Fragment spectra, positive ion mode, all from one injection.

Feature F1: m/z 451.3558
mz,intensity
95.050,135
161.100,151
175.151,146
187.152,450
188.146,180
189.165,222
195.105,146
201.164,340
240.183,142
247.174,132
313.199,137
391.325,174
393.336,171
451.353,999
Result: Ion formula probably C31H47O2+. Retention time: 485 s.

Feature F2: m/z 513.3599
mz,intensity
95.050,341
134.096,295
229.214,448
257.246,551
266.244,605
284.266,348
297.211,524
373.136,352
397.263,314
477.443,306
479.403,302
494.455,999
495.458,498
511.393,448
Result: Ion formula probably C32H49O5+. This scan alone may not settle the call. Retention time: 494 s.

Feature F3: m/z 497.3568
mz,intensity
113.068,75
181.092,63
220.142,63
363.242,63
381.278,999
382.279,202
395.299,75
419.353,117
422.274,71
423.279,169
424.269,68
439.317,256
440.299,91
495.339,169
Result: Tentative formulas, best first: C27H49N2O6+ (score 0.26, explains 79%). Retention time: 474 s.

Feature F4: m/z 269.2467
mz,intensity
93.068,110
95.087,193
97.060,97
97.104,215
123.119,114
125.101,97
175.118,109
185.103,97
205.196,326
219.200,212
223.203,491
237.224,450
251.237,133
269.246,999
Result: Ion formula C17H33O2+; adduct and structure open. Retention time: 488 s.

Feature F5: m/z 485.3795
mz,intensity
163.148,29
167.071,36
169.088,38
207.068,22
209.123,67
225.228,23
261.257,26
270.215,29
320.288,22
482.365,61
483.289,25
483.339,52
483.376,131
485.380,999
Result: Ion formula C26H54NaO6+; adduct and structure open. Another ion of the same compound would help confirm this. Retention time: 484 s.

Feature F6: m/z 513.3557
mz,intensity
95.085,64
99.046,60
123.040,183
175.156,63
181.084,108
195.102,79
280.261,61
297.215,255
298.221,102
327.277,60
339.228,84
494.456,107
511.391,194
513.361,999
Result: Ion formula probably C32H49O5+. This scan alone may not settle the call. Retention time: 492 s.

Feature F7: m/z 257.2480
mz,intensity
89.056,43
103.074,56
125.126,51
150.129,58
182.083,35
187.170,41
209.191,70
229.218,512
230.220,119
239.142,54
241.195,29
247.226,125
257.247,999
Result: Tentatively Ethyl myristate, CCCCCCCCCCCCCC(=O)OCC or a related isomer (C16H32O2, [M+H]+). Likely class: Fatty Acyls. Retention time: 495 s.
Peak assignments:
- m/z 257.247 C16H33O2+ (precursor)
- m/z 229.218 C14H29O2+
- m/z 209.191 C14H25O+
- m/z 187.170 C11H23O2+
- m/z 103.074 C5H11O2+
Chance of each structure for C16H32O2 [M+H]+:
- Ethyl myristate, CCCCCCCCCCCCCC(=O)OCC (0.67)
- other (0.33)

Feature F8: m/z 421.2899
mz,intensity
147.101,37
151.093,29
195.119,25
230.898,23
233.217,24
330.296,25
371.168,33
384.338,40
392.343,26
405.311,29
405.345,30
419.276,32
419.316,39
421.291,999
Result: Ion formula probably C23H42NaO5+. Another ion of the same compound would help confirm this. Retention time: 473 s.

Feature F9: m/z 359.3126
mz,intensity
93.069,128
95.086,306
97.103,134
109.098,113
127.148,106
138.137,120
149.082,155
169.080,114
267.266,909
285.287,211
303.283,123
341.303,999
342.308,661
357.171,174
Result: A weak lead: MG 18:0, C21H42O4, [M+H]+. This scan alone may not settle the call. Retention time: 472 s.
Peak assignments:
- m/z 341.303 C21H41O3+
- m/z 267.266 C18H35O+
- m/z 127.148 C9H19+
- m/z 95.086 C7H11+
- m/z 93.069 C7H9+

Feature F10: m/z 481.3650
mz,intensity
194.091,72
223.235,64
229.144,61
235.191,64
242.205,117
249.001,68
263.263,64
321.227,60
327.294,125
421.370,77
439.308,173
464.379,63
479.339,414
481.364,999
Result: Ion formula probably C30H50NaO3+. Another ion of the same compound would help confirm this. Retention time: 477 s.

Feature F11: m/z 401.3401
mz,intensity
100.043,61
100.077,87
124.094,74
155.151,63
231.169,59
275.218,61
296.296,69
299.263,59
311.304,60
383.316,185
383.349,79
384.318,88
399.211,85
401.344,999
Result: Ion formula probably C27H45O2+. This scan alone may not settle the call. Retention time: 492 s.

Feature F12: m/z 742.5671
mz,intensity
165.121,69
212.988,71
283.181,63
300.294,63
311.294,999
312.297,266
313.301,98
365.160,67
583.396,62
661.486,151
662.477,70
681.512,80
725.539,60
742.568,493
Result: Tentatively CCCCCCCCCCCCCCCCCC(=O)OCCOCCOCCOCCOCCOCCOCCOCCOCCOCCO or a related isomer (C38H76O12, [M+NH4]+). Likely class: Fatty Acyls. This scan alone may not settle the call. Retention time: 490 s.
Peak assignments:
- m/z 742.568 C38H80NO12+ (precursor)
- m/z 725.539 C38H77O12+
- m/z 681.512 C36H73O11+
- m/z 661.486 C36H69O10+
- m/z 311.294 C20H39O2+
- m/z 212.988 C4H5O10+
Chance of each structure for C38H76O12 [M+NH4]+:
- CCCCCCCCCCCCCCCCCC(=O)OCCOCCOCCOCCOCCOCCOCCOCCOCCOCCO (0.63)
- other (0.37)

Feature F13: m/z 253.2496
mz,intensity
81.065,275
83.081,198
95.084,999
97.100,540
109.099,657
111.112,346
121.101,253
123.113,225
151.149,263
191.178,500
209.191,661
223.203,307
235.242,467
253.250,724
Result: Low-mass fragments fit 97.100 C7H13+. Retention time: 472 s.

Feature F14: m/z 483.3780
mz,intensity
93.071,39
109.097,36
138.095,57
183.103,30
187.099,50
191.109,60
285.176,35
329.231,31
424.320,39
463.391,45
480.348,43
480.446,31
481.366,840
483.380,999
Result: Ion formula probably C30H52NaO3+. This scan alone may not settle the call. Retention time: 475 s.

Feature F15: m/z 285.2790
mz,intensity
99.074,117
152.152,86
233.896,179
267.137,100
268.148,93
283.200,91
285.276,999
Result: Ion formula probably C18H37O2+. Retention time: 495 s.

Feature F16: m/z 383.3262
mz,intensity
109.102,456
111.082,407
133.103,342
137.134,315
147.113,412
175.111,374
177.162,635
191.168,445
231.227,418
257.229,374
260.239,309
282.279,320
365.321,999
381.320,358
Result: Low-mass fragments fit 137.134 C10H17+, 109.102 C8H13+. Retention time: 495 s.

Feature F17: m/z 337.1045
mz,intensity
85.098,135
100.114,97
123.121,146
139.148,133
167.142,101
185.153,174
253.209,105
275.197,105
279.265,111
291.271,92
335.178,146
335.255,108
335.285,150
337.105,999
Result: Ion formula probably C18H18NaO5+. This scan alone may not settle the call. Some main peaks are unassigned, so the spectrum may be mixed. Retention time: 483 s.

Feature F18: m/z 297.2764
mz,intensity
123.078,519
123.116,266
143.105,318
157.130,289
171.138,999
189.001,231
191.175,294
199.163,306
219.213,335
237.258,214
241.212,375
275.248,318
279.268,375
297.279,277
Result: Ion formula C19H37O2+; adduct and structure open. This scan alone may not settle the call. Retention time: 481 s.

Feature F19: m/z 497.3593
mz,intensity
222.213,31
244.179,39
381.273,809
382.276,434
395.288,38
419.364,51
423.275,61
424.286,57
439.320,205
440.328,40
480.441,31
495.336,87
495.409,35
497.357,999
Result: Ion formula probably C30H50NaO4+. Retention time: 475 s.
Peak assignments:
- m/z 497.357 C30H50NaO4+ (precursor)
- m/z 381.273 C24H38NaO2+

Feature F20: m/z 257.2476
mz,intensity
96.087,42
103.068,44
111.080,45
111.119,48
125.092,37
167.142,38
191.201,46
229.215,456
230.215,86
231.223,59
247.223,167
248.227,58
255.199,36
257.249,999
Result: Ion formula C16H33O2+; adduct and structure open. This scan alone may not settle the call. Retention time: 493 s.

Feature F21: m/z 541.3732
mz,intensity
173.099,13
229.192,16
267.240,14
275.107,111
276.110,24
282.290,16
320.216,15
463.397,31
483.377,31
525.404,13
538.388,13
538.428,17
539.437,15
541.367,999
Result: Ion formula probably C28H54NaO8+. This scan alone may not settle the call. Retention time: 487 s.

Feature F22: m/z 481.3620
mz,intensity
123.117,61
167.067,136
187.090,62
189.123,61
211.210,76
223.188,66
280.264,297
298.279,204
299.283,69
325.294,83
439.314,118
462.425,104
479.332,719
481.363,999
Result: Precursor loses C3H6 to 439.314. Low-mass fragments fit 123.117 C9H15+. Retention time: 479 s.

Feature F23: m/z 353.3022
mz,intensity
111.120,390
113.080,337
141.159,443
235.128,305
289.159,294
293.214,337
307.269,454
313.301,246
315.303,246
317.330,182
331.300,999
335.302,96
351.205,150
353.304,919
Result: Ion formula probably C22H41O3+. This scan alone may not settle the call. Some main peaks are unassigned, so the spectrum may be mixed. Retention time: 487 s.

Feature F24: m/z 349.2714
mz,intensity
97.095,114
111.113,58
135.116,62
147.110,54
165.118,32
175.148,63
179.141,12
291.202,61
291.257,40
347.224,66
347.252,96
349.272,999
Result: Ion formula probably C22H37O3+. This scan alone may not settle the call. Retention time: 475 s.

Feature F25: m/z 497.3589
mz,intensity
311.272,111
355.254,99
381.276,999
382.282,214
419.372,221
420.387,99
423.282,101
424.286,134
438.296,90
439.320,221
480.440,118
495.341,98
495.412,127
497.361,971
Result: Ion formula probably C30H50NaO4+. Retention time: 478 s.

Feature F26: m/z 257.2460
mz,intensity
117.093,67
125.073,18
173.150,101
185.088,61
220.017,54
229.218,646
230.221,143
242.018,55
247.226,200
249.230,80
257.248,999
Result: Tentatively Ethyl myristate, CCCCCCCCCCCCCC(=O)OCC or a related isomer (C16H32O2, [M+H]+). Likely class: Fatty Acyls. This scan alone may not settle the call. Retention time: 496 s.
Peak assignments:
- m/z 257.248 C16H33O2+ (precursor)
- m/z 229.218 C14H29O2+
Chance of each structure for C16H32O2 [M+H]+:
- Ethyl myristate, CCCCCCCCCCCCCC(=O)OCC (0.61)
- Octyl octanoate, CCCCCCCCOC(=O)CCCCCCC (0.04)
- other (0.35)

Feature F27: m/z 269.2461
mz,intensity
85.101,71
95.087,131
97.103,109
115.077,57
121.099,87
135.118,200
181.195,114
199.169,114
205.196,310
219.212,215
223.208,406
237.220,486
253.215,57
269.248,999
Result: A weak lead: FA 16:1 methyl ester, C17H32O2, [M+H]+. This scan alone may not settle the call. Retention time: 489 s.
Peak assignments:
- m/z 269.248 C17H33O2+ (precursor)
- m/z 253.215 C16H29O2+
- m/z 237.220 C16H29O+
- m/z 219.212 C16H27+
- m/z 205.196 C15H25+
- m/z 199.169 C12H23O2+
- m/z 181.195 C13H25+
- m/z 135.118 C10H15+
- m/z 85.101 C6H13+

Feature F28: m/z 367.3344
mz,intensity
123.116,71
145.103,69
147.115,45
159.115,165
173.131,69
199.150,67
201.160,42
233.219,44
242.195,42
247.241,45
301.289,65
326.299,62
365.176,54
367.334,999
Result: Ion formula probably C27H43+. Retention time: 478 s.

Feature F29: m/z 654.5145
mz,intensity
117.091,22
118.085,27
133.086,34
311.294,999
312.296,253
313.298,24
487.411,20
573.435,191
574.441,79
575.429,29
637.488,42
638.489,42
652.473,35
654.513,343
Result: Tentatively CCCCCCCCCCCCCCCCCC(=O)OCCOCCOCCOCCOCCOCCOCCOCCO or a related isomer (C34H68O10, [M+NH4]+). Likely class: Fatty Acyls. Retention time: 491 s.
Peak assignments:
- m/z 654.513 C34H72NO10+ (precursor)
- m/z 637.488 C34H69O10+
- m/z 573.435 C32H61O8+
- m/z 311.294 C20H39O2+
Chance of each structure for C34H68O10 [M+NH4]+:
- CCCCCCCCCCCCCCCCCC(=O)OCCOCCOCCOCCOCCOCCOCCOCCO (0.52)
- CC(C)CCCCCCCCCCCCCCC(=O)OCCOCCOCCOCCOCCOCCOCCOCCO (0.06)
- other (0.42)

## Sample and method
Organism or sample type: Homo sapiens
Instrument: maXis
Preparation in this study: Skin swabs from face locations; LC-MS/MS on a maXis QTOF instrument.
Material: facial skin swab
Time: day 14, 88 hours after use
Treatment: Colgate facial cleanser
Dataset: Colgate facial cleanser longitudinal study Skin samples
Tags: Facial cleanser, skin, temporal
